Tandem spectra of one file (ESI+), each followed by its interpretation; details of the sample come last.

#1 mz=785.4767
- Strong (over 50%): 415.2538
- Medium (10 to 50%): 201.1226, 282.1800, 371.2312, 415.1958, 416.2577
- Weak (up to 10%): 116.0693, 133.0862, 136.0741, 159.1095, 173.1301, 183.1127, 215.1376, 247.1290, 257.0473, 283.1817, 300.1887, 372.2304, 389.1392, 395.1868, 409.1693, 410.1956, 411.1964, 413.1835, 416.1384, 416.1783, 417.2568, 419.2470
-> Best ion formula, uncertain: C36H65N8O11+. Estimated probability 0.81. Observed at 2.6 min.
Annotated peaks: 116.0693 C5H10NO2+; 136.0741 C8H10NO+; 183.1127 C9H15N2O2+; 201.1226 C9H17N2O3+; 215.1376 C10H19N2O3+; 282.1800 C14H24N3O3+

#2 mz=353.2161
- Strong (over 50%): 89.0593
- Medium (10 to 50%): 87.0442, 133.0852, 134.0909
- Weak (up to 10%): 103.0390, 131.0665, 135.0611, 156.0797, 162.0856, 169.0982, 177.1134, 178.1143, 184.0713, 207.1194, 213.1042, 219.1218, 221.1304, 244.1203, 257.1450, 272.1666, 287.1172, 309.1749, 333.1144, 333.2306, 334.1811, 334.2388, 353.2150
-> Tentatively Octaethylene glycol, OCCOCCOCCOCCOCCOCCOCCOCCO or a related isomer (C16H34O9, [M+H-H2O]+). This ion alone may not settle the call. Estimated probability 0.52. Observed at 2.7 min.
Annotated peaks: 87.0442 C4H7O2+; 89.0593 C4H9O2+; 103.0390 C4H7O3+; 133.0852 C6H13O3+; 219.1218 C10H19O5+; 353.2150 C16H33O8+ (precursor)

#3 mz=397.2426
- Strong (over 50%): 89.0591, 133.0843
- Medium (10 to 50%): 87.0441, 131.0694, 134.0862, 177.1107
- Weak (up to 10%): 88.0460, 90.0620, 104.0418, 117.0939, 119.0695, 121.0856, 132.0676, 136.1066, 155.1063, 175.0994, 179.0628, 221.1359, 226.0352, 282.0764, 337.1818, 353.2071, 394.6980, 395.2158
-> Best ion formula, uncertain: C18H37O9+. Estimated probability 0.90. Observed at 2.8 min.
Annotated peaks: 87.0441 C4H7O2+; 89.0591 C4H9O2+; 121.0856 C5H13O3+; 131.0694 C6H11O3+; 133.0843 C6H13O3+; 155.1063 C9H15O2+; 177.1107 C8H17O4+; 221.1359 C10H21O5+
Candidates, with the chance of each: 0.29 Nonaethylene glycol, OCCOCCOCCOCCOCCOCCOCCOCCOCCO as [M+H-H2O]+; 0.23 C=COCCOCCOCCOCCOCCOCCOCCOCCO as [M+H]+; 0.11 1,4,7,10,13,16,19,22,25-nonaoxacycloheptacosane, C1COCCOCCOCCOCCOCCOCCOCCOCCO1 as [M+H]+; 0.06 CCOCCOCCOCCOCCOCCOCCOCCC(=O)OC as [M+H]+; 0.31 other

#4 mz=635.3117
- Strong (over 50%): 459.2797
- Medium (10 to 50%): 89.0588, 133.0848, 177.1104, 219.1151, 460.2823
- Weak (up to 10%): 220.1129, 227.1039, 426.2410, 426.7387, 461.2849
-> C26H51O17+; most likely C26H50O17 as [M+H]+. No structure assigned. This ion alone may not settle the call. Estimated probability 0.72. Observed at 2.8 min.
Annotated peaks: 89.0588 C4H9O2+; 133.0848 C6H13O3+; 177.1104 C8H17O4+; 219.1151 C17H15+; 227.1039 C15H15O2+; 459.2797 C20H43O11+

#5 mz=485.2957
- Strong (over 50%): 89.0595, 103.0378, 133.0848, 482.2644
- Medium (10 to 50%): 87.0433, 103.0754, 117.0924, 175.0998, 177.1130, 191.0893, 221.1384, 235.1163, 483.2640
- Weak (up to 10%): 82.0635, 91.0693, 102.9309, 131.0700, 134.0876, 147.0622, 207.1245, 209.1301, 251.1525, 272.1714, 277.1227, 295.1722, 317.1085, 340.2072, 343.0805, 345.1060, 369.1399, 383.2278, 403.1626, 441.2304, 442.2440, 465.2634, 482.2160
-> Best ion formula, uncertain: C22H45O11+. Estimated probability 0.63. Observed at 2.9 min.
Annotated peaks: 87.0433 C4H7O2+; 89.0595 C4H9O2+; 103.0378 C4H7O3+; 103.0754 C5H11O2+; 131.0700 C6H11O3+; 133.0848 C6H13O3+; 191.0893 C8H15O5+; 209.1301 C16H17+; 221.1384 C10H21O5+; 235.1163 C10H19O6+; 295.1722 C13H27O7+; 383.2278 C17H35O9+; 441.2304 C19H37O11+ (loss of C3H8)
Candidates, with the chance of each: 0.14 CCCCOCCOCCOCCOCCOCCOCCOCCOCCOCC(=O)O as [M+H]+; 0.09 CC(C)(C)OC(=O)COCCOCCOCCOCCOCCOCCOCCOCCO as [M+H]+; 0.05 undecaethylene glycol, OCCOCCOCCOCCOCCOCCOCCOCCOCCOCCOCCO as [M+H-H2O]+; 0.72 other

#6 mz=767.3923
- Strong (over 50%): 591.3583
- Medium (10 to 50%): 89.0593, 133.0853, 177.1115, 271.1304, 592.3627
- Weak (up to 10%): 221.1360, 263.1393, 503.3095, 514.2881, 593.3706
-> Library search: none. Formula: undetermined. Mass differences fit C6H8O6 to 591.3583. By mass alone: 89.0593 C4H9O2+. Observed at 3.0 min.

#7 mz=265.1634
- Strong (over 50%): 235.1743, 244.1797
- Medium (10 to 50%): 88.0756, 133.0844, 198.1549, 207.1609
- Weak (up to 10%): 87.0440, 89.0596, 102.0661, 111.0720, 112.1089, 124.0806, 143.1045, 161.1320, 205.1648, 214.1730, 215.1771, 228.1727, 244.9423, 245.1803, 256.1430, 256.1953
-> C12H25O6+; most likely C12H24O6 as [M+H]+. No structure assigned. Observed at 3.2 min.

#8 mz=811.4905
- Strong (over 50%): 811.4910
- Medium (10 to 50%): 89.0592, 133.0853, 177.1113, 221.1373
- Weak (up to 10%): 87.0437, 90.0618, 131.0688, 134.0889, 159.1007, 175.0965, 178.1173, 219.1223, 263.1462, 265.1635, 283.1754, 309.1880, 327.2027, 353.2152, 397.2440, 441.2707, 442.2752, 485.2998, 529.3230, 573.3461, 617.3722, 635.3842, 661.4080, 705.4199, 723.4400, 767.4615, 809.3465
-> C36H75O19+; most likely C36H74O19 as [M+H]+. No structure assigned. Estimated probability 0.77. Observed at 3.4 min.
Annotated peaks: 87.0437 C4H7O2+; 89.0592 C4H9O2+; 131.0688 C6H11O3+; 133.0853 C6H13O3+; 175.0965 C8H15O4+; 177.1113 C8H17O4+; 219.1223 C10H19O5+; 221.1373 C10H21O5+; 263.1462 C12H23O6+; 265.1635 C12H25O6+; 309.1880 C14H29O7+; 353.2152 C16H33O8+; 573.3461 C26H53O13+; 661.4080 C34H61O12+; 705.4199 C32H65O16+; 767.4615 C34H71O18+ (loss of C2H4O); 811.4910 C36H75O19+ (precursor)
Candidates for C36H74O19 [M+H]+, with the chance of each: 0.15 OCCOCCOCCOCCOCCOCCOCCOCCOCCOCCOCCOCCOCCOCCOCCOCCOCCOCCO; 0.85 other

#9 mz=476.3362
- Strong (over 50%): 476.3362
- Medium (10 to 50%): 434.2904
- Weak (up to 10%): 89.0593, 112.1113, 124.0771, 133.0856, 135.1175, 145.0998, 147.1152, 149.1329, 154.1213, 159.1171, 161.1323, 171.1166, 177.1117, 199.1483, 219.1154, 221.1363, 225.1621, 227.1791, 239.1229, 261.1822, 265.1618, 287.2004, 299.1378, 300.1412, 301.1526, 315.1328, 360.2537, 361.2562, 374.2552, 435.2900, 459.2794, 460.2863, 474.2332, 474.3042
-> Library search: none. Formula: undetermined. By mass alone: 171.1166 C13H15+, 161.1323 C12H17+, 145.0998 C11H13+, 112.1113 C7H14N+, 89.0593 C4H9O2+. Observed at 3.7 min.

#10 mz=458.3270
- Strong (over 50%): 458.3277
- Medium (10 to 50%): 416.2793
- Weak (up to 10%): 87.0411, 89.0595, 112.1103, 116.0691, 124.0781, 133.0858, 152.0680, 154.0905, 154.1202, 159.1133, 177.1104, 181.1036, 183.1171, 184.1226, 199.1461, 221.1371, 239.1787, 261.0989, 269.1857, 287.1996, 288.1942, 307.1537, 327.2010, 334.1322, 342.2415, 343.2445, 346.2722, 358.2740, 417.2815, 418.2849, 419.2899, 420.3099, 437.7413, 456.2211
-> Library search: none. Formula: undetermined. Mass differences fit C3H6 to 416.2793. By mass alone: 116.0691 C5H10NO2+, 112.1103 C7H14N+, 89.0595 C4H9O2+. Observed at 3.8 min.

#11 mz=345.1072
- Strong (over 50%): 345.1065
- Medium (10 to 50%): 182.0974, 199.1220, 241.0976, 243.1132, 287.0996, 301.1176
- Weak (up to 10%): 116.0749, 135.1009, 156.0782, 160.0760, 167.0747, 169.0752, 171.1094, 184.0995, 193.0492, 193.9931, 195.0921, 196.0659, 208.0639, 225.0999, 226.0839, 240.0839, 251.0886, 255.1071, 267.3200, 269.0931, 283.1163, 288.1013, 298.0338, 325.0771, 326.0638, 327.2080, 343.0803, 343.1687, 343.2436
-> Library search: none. Formula: undetermined. Mass differences fit CO2 to 301.1176, C6H8O6 to 169.0752. By mass alone: 135.1009 C6H15O3+. Observed at 3.8 min.

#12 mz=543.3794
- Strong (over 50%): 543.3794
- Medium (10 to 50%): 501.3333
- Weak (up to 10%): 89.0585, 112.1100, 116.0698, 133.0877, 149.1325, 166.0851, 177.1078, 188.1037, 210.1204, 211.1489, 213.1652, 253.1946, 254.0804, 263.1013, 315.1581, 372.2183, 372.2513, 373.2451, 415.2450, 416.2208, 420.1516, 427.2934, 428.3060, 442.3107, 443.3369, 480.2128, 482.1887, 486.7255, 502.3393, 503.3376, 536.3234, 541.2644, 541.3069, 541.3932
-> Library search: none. Formula: undetermined. By mass alone: 149.1325 C11H17+, 116.0698 C5H10NO2+, 89.0585 C4H9O2+. Observed at 3.9 min.

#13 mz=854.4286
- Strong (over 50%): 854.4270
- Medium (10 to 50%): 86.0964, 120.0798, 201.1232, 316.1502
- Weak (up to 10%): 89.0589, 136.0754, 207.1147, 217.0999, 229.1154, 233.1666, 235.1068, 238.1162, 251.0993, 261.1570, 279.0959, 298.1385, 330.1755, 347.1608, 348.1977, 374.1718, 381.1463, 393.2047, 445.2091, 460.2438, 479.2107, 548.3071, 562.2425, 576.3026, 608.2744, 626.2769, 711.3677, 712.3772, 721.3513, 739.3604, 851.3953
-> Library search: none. Formula: undetermined. By mass alone: 136.0754 C8H10NO+, 120.0798 C8H10N+, 89.0589 C4H9O2+, 86.0964 C5H12N+. Observed at 3.9 min.

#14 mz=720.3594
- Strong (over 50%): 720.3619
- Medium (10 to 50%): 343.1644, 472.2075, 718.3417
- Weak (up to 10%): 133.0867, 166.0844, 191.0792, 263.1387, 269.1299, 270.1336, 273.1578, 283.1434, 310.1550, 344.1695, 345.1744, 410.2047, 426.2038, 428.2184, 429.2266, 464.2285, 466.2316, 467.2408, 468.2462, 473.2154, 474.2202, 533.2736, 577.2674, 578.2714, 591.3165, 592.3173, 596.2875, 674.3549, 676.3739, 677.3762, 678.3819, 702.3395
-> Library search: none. Formula: undetermined. Mass differences fit C5H7NO3 to 591.3165. Observed at 3.9 min.

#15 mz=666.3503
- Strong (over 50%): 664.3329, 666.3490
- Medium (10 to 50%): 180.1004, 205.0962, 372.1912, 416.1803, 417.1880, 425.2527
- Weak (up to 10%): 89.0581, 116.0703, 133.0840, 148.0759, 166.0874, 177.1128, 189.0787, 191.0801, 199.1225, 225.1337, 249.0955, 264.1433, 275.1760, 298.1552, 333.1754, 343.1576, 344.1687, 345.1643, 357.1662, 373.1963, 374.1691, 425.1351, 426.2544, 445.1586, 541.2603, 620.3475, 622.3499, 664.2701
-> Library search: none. Formula: undetermined. By mass alone: 116.0703 C5H10NO2+, 89.0581 C4H9O2+. Observed at 4.0 min.

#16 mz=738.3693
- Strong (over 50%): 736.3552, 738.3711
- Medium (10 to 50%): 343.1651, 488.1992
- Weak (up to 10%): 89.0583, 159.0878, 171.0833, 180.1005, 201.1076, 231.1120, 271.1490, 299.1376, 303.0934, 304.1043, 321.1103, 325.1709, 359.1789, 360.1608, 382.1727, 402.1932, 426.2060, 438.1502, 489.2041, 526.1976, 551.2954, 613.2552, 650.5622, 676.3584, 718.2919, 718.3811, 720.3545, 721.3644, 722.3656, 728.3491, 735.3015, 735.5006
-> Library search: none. Formula: undetermined. Mass differences fit H2O to 720.3545. By mass alone: 89.0583 C4H9O2+. Observed at 4.0 min.

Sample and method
Sample origin: Homo sapiens
Instrument: maXis impact HD
Study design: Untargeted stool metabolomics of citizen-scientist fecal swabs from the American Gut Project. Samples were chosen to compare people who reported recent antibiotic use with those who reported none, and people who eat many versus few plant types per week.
Material: stool (fecal swab)
Extract: 90% ethanol-water
Method: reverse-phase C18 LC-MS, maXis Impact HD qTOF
Study: American Gut Phase 1 - Metabolomics
MassIVE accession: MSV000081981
